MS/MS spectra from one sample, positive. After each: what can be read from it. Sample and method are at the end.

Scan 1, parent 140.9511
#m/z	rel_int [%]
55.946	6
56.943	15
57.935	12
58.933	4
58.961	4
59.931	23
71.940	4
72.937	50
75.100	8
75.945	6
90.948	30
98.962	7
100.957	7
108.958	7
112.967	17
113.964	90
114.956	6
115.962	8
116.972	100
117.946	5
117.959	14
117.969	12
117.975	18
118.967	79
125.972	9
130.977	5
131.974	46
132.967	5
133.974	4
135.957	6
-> Likely inorganic or metal-containing ion. Elutes at 12.1 min.

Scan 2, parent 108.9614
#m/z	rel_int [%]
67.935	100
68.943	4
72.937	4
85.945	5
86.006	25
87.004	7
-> Likely inorganic or metal-containing ion. Elutes at 12.1 min.

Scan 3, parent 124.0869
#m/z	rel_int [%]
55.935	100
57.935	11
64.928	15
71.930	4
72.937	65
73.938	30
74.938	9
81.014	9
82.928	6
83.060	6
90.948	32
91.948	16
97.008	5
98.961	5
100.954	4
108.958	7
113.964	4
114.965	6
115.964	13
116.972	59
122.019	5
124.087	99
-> Likely inorganic or metal-containing ion. Elutes at 12.1 min.

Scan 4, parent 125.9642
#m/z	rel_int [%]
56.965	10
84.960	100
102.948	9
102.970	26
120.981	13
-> Likely inorganic or metal-containing ion. Elutes at 12.1 min.

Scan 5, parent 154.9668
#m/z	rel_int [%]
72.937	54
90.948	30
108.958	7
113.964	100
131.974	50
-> Likely inorganic or metal-containing ion. Elutes at 12.1 min.

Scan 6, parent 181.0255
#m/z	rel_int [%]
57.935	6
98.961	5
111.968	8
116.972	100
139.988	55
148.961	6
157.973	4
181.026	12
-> Likely inorganic or metal-containing ion. Elutes at 12.1 min.

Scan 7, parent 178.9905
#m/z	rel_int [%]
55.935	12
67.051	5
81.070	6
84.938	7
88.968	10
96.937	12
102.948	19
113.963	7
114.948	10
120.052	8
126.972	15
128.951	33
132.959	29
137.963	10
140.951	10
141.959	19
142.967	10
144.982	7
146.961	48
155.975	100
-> Likely inorganic or metal-containing ion. Elutes at 12.1 min.

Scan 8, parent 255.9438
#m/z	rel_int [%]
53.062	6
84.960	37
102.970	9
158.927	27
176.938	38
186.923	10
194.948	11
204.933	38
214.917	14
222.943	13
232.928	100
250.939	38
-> Likely inorganic or metal-containing ion. Elutes at 12.1 min.

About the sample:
MS platform: Q Exactive
Study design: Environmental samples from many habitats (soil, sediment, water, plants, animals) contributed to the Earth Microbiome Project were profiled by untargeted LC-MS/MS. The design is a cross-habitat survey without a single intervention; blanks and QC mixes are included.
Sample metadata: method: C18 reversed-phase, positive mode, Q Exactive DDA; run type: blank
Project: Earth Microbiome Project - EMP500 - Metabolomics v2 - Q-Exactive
